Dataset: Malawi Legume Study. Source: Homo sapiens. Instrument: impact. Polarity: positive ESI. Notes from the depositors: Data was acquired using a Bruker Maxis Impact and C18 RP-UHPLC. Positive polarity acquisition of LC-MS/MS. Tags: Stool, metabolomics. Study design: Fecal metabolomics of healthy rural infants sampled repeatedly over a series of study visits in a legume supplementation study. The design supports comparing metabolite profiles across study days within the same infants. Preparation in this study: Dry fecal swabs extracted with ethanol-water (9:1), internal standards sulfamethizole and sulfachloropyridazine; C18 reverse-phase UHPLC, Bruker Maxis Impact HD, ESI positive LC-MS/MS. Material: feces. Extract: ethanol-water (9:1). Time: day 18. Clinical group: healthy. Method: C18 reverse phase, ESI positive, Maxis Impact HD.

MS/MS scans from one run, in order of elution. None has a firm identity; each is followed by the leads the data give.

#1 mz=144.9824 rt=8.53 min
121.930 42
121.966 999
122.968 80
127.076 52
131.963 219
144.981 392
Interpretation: Reads as inorganic or metal-containing ion. Confidence 0.80.

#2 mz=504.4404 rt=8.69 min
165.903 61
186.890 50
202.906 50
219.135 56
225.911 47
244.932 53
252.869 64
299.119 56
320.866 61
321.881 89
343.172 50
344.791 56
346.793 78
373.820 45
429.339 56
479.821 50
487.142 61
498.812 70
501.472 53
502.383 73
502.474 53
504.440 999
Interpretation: The ion is C30H59NNaO3+. This ion alone may not settle the call.

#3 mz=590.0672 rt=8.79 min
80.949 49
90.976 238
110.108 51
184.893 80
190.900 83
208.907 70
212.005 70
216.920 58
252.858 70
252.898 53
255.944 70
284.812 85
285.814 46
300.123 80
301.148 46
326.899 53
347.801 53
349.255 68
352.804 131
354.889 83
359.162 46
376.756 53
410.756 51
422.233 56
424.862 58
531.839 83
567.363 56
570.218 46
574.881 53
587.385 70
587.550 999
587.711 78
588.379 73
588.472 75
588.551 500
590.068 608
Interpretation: Reads as inorganic or metal-containing ion. Confidence 0.65.

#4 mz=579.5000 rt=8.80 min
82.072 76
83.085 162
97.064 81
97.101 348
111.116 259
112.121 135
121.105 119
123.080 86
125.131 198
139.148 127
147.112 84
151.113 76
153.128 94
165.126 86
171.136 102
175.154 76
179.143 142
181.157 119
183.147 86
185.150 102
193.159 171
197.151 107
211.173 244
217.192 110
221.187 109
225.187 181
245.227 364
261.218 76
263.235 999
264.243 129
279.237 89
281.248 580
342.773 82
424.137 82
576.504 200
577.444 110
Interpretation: Tentative composition C36H67O5+. This scan alone may not settle the call.

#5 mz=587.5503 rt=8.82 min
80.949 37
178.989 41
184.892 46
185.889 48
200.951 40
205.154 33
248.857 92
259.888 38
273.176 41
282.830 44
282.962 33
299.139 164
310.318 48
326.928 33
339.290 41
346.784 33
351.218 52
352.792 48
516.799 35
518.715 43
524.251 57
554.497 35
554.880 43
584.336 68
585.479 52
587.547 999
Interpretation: Tentative composition C36H72N2NaO2+. This ion alone may not settle the call.

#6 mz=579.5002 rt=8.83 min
83.086 386 C6H11+
93.072 75
95.087 90
97.100 246
111.116 238
117.093 102
125.133 238 C9H17+
143.114 138
151.111 117 C10H15O+
155.107 83 C9H15O2+
161.131 139
163.151 100
165.127 146 C11H17O+
169.126 121
183.134 102
185.155 109
189.169 112
193.162 144
197.152 144
199.170 155 C12H23O2+
207.175 184 C14H23O+
211.167 83
215.155 78
221.227 102 C16H29+
225.186 97 C14H25O2+
245.227 438 C18H29+
246.229 88
263.237 999 C18H31O+
264.248 246
279.231 265 C18H31O2+
280.241 95
281.247 488 C18H33O2+
282.244 195
440.138 82
577.381 97
577.431 78
Interpretation: Tentative composition C36H67O5+. This scan alone may not settle the call. Confidence 0.86.
Possible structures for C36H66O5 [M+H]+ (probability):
CCCCCCC(O)CC=CCCCCCCCC(=O)OC(CC=CCCCCCCCC(=O)O)CCCCCC: 12%
CCCCCCC(O)CC=CCCCCCCCC(=O)OC(=O)CCCCCCCC=CCC(O)CCCCCC: 6%
CCCCCC=CCC(CCCCCCCCC(=O)O)OC(CC=CCCCCC)CCCCCCCCC(=O)O: 4%
other: 78%

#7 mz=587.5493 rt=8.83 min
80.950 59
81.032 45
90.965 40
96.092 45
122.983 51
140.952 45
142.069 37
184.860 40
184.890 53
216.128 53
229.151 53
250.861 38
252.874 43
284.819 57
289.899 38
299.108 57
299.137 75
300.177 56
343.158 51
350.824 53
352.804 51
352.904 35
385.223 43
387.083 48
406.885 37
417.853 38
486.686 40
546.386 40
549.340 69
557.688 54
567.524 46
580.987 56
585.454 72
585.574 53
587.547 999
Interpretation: Tentative composition C36H72N2NaO2+. This ion alone may not settle the call.

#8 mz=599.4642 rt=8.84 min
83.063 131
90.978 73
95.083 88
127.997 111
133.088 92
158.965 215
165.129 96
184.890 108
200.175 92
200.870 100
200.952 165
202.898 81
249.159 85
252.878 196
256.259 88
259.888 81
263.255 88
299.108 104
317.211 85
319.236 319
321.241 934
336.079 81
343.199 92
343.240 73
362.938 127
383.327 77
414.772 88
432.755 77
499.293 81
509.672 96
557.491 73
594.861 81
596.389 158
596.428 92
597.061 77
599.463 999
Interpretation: Tentative composition C36H64NaO5+. This scan alone may not settle the call.
